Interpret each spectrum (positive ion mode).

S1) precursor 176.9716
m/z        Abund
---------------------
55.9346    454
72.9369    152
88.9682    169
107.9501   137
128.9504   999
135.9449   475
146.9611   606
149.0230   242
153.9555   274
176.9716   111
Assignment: Likely inorganic or metal-containing ion. Eluted at 3.2 min.

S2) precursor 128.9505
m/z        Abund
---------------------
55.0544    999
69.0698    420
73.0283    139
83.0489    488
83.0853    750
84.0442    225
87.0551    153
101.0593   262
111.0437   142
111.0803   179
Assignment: No confident formula. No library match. Eluted at 3.2 min.

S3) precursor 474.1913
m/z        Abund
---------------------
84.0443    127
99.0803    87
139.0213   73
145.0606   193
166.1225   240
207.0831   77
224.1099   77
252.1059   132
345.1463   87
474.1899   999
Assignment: Fragments with one fitting formula: 166.1225 C10H16NO+, 145.0606 C5H9N2O3+, 99.0803 C6H11O+, 84.0443 C4H6NO+. Possible markers: 84.0443 (glutamate or glutamine fragment). No confident formula. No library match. Eluted at 4.8 min.

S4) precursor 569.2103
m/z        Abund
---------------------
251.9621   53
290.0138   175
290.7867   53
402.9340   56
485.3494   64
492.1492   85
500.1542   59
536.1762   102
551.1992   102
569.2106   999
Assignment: Losses from the precursor: H2O to 551.1992. Formula candidates: C27H34N2NaO10+ (score 0.75, explains 60%). If right, neutral C27H34N2O10, [M+Na]+. Assuming C27H34N2NaO10+: assigned ions: 551.1992 C27H32N2NaO9+, 500.1542 C25H26NO10+, 290.0138 C9H8NO10+. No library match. Eluted at 4.9 min.

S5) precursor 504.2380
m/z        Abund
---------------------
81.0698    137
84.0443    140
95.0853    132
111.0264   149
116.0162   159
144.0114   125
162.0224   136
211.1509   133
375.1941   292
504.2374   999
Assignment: Losses from the precursor: C5H7NO3 to 375.1941. Fragments with one fitting formula: 95.0853 C7H11+, 84.0443 C4H6NO+, 81.0698 C6H9+. Possible markers: 84.0443 (glutamate or glutamine fragment). No confident formula. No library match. Eluted at 5.5 min.

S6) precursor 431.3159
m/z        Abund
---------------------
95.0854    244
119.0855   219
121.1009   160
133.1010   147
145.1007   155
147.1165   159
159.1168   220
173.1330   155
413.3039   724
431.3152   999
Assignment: Likely CC(CCCC(CO)C(=O)O)C1CCC2C3C(O)CC4CC(O)CCC4(C)C3CC(O)C12C or a close isomer (C27H46O6, [M+H-2H2O]+). Class: Steroids and steroid derivatives. Eluted at 5.7 min.
Possible structures for C27H46O6 [M+H-2H2O]+ (probability): CC(CCCC(CO)C(=O)O)C1CCC2C3C(O)CC4CC(O)CCC4(C)C3CC(O)C12C (15%); CC(CCC(O)C(C)C(=O)O)C1CCC2C3C(O)CC4CC(O)CCC4(C)C3CC(O)C12C (7%); CC(CC(O)CC(C)C1CCC2C3C(O)CC4CC(O)CCC4(C)C3CC(O)C12C)C(=O)O (4%); something else (74%)
Peaks: 95.0854 C7H11+; 119.0855 C9H11+; 121.1009 C9H13+; 133.1010 C10H13+; 145.1007 C11H13+; 147.1165 C11H15+; 159.1168 C12H15+; 173.1330 C13H17+; 413.3039 C27H41O3+ loss of H2O; 431.3152 C27H43O4+ (precursor)

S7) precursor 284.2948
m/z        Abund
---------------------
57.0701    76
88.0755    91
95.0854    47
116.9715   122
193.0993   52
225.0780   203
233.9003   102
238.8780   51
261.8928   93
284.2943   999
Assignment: Ion formula probably C18H38NO+. Eluted at 6.3 min.

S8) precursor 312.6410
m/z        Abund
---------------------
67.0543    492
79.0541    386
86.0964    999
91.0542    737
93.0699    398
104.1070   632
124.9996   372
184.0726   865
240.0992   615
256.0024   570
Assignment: Fragments with one fitting formula: 104.1070 C5H14NO+, 93.0699 C7H9+, 91.0542 C7H7+, 86.0964 C5H12N+, 79.0541 C6H7+, 67.0543 C5H7+. Possible markers: 104.1070 (choline), 91.0542 (benzyl or tropylium). No confident formula. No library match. Eluted at 7.5 min.

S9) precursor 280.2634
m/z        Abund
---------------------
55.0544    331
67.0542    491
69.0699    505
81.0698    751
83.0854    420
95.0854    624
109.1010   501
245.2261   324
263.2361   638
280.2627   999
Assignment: Tentatively the lipid FA 18:2 amide (C18H33NO, [M+H]+). Eluted at 8.3 min.
Peaks: 55.0544 C4H7+; 67.0542 C5H7+; 69.0699 C5H9+; 81.0698 C6H9+; 83.0854 C6H11+; 95.0854 C7H11+; 109.1010 C8H13+; 245.2261 C18H29+ loss of H2O + NH3; 263.2361 C18H31O+ loss of NH3; 280.2627 C18H34NO+ (precursor)

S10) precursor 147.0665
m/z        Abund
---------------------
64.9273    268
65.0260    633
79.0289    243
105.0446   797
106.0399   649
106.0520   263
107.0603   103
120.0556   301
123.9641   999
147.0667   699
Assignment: Composition C7H7N4+; not identified further. Eluted at 9.9 min.
Peaks: 65.0260 C4H3N+•; 79.0289 C4H3N2+ loss of C3H4N2; 105.0446 C6H5N2+ loss of CH2N2; 106.0399 C5H4N3+ loss of C2H3N; 106.0520 C6H6N2+•; 107.0603 C6H7N2+ loss of CN2; 120.0556 C6H6N3+ loss of HCN; 147.0667 C7H7N4+ (precursor)

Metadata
Sample origin: Mus musculus
MS platform: Q Exactive
Title: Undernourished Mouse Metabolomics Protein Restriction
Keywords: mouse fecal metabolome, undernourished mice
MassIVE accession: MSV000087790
